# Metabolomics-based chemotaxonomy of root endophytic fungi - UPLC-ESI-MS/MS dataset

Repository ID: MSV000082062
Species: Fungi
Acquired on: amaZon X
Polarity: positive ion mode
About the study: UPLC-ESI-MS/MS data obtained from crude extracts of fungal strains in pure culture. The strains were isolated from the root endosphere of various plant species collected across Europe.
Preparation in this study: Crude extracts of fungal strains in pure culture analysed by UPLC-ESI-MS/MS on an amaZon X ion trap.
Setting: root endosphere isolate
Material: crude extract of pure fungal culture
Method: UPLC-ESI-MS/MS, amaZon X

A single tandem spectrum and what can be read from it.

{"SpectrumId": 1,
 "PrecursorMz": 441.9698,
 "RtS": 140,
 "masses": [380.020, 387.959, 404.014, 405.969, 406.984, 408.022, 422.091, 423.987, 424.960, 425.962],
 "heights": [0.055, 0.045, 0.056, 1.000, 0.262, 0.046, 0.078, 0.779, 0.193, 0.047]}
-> Likely inorganic or metal-containing ion. Confidence 0.65.
